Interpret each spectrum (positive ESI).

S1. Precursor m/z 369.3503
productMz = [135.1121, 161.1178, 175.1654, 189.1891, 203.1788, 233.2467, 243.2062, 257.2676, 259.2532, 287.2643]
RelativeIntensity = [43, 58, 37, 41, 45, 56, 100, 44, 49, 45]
The ion is C27H45+. This scan alone may not settle the call. Much of the strong signal is not assigned to this ion. Retention time: 1704 s.

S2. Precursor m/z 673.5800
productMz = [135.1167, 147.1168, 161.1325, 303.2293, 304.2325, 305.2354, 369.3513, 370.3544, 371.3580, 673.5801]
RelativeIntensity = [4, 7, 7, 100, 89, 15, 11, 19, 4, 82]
Ion formula probably C45H76NaO2+. What was isolated is the M+2 isotope of that ion. Retention time: 1716 s.

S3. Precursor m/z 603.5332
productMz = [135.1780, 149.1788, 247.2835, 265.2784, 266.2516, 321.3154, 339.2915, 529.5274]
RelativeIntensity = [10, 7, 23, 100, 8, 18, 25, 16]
Ion formula probably C39H71O4+. Retention time: 1692 s.

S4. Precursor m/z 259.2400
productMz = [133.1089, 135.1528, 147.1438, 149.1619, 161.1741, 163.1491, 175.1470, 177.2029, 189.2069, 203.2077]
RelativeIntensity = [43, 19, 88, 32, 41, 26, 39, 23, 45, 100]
The ion is C19H31+. This scan alone may not settle the call. Much of the strong signal is not assigned to this ion. Retention time: 1720 s.

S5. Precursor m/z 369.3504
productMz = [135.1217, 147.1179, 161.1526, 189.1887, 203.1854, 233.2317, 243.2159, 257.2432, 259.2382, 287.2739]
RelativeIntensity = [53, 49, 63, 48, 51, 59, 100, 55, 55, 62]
Ion formula probably C27H45+. This scan alone may not settle the call. Much of the strong signal is not assigned to this ion. Retention time: 1713 s.

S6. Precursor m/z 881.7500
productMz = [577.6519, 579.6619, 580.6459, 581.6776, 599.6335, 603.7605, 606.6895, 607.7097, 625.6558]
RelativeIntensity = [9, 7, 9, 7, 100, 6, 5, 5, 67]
The ion is C55H102NaO6+. This scan alone may not settle the call. Retention time: 1696 s.

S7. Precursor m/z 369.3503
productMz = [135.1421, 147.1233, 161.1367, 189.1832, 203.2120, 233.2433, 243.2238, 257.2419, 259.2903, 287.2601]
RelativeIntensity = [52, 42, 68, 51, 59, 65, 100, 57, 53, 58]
Ion formula probably C27H45+. This scan alone may not settle the call. Much of the strong signal is not assigned to this ion. Retention time: 1686 s.

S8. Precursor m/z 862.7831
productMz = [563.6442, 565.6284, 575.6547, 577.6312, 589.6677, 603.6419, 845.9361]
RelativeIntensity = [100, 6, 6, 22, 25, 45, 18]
Ion formula probably C54H104NO6+. Retention time: 1680 s.

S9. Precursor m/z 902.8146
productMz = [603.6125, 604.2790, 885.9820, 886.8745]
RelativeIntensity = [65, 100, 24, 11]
The ion is C57H108NO6+. This scan alone may not settle the call. Much of the strong signal is not assigned to this ion. Retention time: 1690 s.

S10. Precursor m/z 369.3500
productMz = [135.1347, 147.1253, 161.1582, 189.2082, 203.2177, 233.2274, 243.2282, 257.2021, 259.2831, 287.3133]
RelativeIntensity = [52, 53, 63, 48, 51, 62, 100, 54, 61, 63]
Ion formula probably C27H45+. This scan alone may not settle the call. Much of the strong signal is not assigned to this ion. Retention time: 1696 s.

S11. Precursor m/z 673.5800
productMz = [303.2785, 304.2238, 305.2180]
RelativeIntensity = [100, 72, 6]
Ion formula probably C45H76NaO2+. What was isolated is the M+2 isotope of that ion. Retention time: 1725 s.

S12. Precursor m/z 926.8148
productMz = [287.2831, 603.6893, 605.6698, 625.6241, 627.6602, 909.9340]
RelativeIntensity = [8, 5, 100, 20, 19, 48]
Ion formula probably C59H108NO6+. Retention time: 1689 s.

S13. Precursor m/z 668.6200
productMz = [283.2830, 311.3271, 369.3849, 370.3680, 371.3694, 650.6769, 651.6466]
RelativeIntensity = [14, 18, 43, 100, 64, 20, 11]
Ion formula probably C41H82NO5+. This scan alone may not settle the call. Retention time: 1715 s.

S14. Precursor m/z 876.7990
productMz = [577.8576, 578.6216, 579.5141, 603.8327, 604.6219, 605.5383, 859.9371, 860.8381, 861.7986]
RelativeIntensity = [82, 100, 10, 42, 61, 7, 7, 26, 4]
Ion formula probably C55H106NO6+. Retention time: 1690 s.

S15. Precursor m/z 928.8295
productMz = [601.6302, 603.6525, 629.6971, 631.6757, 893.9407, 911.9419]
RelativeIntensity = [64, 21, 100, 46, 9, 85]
Likely formula C59H106O6 ([M+NH4]+, ion C59H110NO6+). Retention time: 1698 s.
Assigned peaks: 601.6302 C42H81O+; 629.6971 C45H89+; 631.6757 C44H87O+

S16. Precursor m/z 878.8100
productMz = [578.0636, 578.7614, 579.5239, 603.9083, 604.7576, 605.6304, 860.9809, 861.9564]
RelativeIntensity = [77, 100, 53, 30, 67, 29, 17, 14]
Ion formula probably C55H108NO6+. This scan alone may not settle the call. Retention time: 1692 s.

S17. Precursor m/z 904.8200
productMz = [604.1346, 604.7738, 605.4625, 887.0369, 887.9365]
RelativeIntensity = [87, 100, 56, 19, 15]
Ion formula probably C57H108NO6+. What was isolated is the M+2 isotope of that ion. Retention time: 1692 s.

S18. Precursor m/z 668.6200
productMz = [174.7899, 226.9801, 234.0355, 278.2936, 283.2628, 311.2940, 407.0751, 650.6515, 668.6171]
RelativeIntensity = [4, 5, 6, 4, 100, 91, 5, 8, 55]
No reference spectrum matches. Tentative formulas, best first: C41H82NO5+, score 0.09. Retention time: 1724 s.

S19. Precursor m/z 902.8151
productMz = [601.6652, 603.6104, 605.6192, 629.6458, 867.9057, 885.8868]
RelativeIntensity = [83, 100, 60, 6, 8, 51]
Ion formula probably C57H108NO6+. Retention time: 1706 s.

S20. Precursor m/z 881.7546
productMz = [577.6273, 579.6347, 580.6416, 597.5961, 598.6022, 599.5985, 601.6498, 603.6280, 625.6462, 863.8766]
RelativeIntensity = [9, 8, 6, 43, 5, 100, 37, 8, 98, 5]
Likely formula C55H102O6 ([M+Na]+, ion C55H102NaO6+). Likely class: Glycerolipids. This scan alone may not settle the call. Retention time: 1708 s.
Assigned peaks: 577.6273 C40H81O+; 599.5985 C38H79O4+; 625.6462 C41H85O3+

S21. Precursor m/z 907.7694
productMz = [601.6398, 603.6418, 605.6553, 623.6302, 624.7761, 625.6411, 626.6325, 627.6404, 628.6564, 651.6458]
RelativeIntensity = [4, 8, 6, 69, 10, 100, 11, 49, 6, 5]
The ion is C57H104NaO6+. This scan alone may not settle the call. Retention time: 1705 s.
Assigned peaks: 603.6418 C42H83O+; 623.6302 C41H83O3+; 651.6458 C46H83O+

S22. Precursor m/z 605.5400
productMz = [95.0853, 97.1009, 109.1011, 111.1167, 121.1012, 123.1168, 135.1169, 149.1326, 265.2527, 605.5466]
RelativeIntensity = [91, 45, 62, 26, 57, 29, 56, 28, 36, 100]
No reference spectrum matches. Tentative formulas, best first: C41H69N2O+, score 0.10. By mass alone: 149.1326 C11H17+, 135.1169 C10H15+, 123.1168 C9H15+, 121.1012 C9H13+, 111.1167 C8H15+, 109.1011 C8H13+, 97.1009 C7H13+, 95.0853 C7H11+. Retention time: 1698 s.

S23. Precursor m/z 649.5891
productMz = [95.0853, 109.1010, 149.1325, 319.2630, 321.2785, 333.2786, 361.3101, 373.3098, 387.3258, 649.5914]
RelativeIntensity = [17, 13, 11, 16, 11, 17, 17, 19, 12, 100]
A weak lead: CE 18:2, C45H76O2, [M+H]+. Retention time: 1720 s.
Assigned peaks: 95.0853 C7H11+; 109.1010 C8H13+; 149.1325 C11H17+; 319.2630 C21H35O2+; 321.2785 C21H37O2+; 333.2786 C22H37O2+; 361.3101 C24H41O2+; 373.3098 C25H41O2+; 387.3258 C26H43O2+; 649.5914 precursor

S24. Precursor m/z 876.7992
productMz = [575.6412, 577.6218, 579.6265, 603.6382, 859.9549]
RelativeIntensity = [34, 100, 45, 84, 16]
The ion is C55H106NO6+. This scan alone may not settle the call. Retention time: 1707 s.

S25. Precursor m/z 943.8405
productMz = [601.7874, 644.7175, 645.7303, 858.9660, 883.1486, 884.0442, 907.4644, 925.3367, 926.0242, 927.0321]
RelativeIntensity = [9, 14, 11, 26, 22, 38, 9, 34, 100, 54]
The ion is C59H111N2O6+. Another ion of the same compound would help confirm this. Retention time: 1705 s.

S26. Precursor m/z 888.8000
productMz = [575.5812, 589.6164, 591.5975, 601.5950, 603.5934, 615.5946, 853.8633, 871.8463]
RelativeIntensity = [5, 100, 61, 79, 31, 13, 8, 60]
Ion formula probably C56H106NO6+. Retention time: 1682 s.

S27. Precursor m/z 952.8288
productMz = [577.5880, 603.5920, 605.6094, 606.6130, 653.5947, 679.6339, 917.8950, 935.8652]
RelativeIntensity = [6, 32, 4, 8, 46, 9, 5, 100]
The ion is C61H110NO6+. This scan alone may not settle the call. Much of the strong signal is not assigned to this ion. Retention time: 1680 s.

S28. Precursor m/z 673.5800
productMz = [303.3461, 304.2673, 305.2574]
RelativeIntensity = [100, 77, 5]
Ion formula probably C45H76NaO2+. What was isolated is the M+2 isotope of that ion. Retention time: 1716 s.

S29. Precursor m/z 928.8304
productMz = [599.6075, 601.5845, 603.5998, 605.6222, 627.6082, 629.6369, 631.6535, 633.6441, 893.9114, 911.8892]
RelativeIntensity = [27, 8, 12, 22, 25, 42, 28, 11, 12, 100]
Ion formula probably C59H110NO6+. This scan alone may not settle the call. Retention time: 1707 s.

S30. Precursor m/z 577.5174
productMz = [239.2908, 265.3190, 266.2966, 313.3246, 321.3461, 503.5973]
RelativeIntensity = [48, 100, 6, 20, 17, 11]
Ion formula probably C37H69O4+. This scan alone may not settle the call. Retention time: 1693 s.

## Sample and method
Organism: Homo sapiens
Mass spectrometer: LTQ Velos ETD
Method: LC-MS/MS lipidomics, positive mode
Material: blood plasma
Title: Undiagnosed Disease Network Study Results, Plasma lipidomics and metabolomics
